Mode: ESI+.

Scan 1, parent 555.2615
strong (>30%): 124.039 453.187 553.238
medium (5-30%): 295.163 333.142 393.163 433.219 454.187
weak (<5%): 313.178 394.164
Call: Best ion formula, uncertain: C31H39O9+. A better scan would help confirm this. tR 100 s.

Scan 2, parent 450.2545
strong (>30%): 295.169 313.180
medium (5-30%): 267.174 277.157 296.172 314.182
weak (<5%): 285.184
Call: Likely formula C24H32O7 ([M+NH4]+, ion C24H36NO7+). tR 101 s.
Peak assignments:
  285.184 = C19H25O2+
  267.174 = C19H23O+

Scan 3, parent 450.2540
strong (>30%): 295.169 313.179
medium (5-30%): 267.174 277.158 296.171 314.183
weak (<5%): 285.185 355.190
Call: Likely formula C24H32O7 ([M+NH4]+, ion C24H36NO7+). tR 109 s.
Peak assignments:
  355.190 = C22H27O4+ loss of C2H9NO3
  285.185 = C19H25O2+
  267.174 = C19H23O+

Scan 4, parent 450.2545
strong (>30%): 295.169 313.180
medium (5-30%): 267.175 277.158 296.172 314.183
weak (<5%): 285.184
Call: Likely formula C24H32O7 ([M+NH4]+, ion C24H36NO7+). tR 111 s.
Peak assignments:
  285.184 = C19H25O2+
  267.175 = C19H23O+

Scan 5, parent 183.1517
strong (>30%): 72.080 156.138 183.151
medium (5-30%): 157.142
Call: The ion is C10H19N2O+. tR 112 s.
Candidates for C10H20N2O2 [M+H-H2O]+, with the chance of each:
  30% Valrocemide, CCCC(CCC)C(=O)NCC(N)=O
  70% none of these
Peak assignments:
  183.151 = precursor
  156.138 = C9H18NO+ loss of HCN
  72.080 = C4H10N+

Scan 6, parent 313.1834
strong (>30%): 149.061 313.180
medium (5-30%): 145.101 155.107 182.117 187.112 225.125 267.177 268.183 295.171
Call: Neutral losses: CH2O2 to 267.177. tR 113 s.

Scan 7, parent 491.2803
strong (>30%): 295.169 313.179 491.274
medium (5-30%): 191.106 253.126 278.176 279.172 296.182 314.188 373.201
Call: Best ion formula, uncertain: C26H39N2O7+. Another ion of the same compound would help confirm this. tR 113 s.
Peak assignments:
  491.274 = precursor
  373.201 = C22H29O5+
  314.188 = C23H24N+
  278.176 = C16H24NO3+
  253.126 = C10H21O7+
  191.106 = C12H15O2+

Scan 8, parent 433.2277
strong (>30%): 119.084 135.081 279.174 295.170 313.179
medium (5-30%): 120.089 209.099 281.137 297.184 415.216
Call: Neutral losses: H2O to 415.216. Ranked ion formulas (unconfirmed): C22H33N4O3S+, score 0.16. tR 116 s.

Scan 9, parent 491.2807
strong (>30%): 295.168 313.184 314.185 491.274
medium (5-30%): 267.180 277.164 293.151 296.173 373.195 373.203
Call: Best ion formula, uncertain: C26H39N2O7+. Another ion of the same compound would help confirm this. tR 117 s.
Peak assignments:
  491.274 = precursor
  373.203 = C22H29O5+
  373.195 = C17H29N2O7+
  293.151 = C15H21N2O4+
  277.164 = C13H25O6+
  267.180 = C12H27O6+

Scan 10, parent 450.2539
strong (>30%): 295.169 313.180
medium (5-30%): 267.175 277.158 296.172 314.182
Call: Likely formula C24H32O7 ([M+NH4]+, ion C24H36NO7+). tR 117 s.
Peak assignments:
  267.175 = C19H23O+

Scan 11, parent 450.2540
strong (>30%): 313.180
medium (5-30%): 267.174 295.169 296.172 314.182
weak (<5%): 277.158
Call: Likely formula C24H32O7 ([M+NH4]+, ion C24H36NO7+). tR 118 s.
Peak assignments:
  267.174 = C19H23O+

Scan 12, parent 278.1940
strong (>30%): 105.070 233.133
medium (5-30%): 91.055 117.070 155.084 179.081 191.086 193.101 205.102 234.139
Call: Ranked ion formulas (unconfirmed): C17H28NS+, score 0.40. tR 119 s.

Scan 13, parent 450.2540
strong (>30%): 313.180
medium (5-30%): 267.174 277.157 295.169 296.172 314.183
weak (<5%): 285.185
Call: Likely formula C24H32O7 ([M+NH4]+, ion C24H36NO7+). tR 120 s.
Peak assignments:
  285.185 = C19H25O2+
  267.174 = C19H23O+

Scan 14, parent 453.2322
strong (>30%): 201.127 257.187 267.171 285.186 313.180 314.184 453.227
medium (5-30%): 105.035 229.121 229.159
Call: Ranked ion formulas (unconfirmed): C25H33N4O2S+, score 0.10. tR 124 s.

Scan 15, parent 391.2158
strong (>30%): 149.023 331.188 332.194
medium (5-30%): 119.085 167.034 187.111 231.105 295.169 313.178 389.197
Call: Likely formula C22H30O6 ([M+H]+, ion C22H31O6+). A better scan would help confirm this. tR 131 s.
Peak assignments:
  331.188 = C20H27O4+ loss of C2H4O2
  187.111 = C13H15O+
  167.034 = C8H7O4+
  149.023 = C8H5O3+
  119.085 = C9H11+

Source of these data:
Organism or sample type: Euphorbia abdelkuri
Mass spectrometer: Maxis II q-TOF
Preparation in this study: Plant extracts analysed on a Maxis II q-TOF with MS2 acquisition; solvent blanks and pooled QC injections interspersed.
Title: Various plant parts
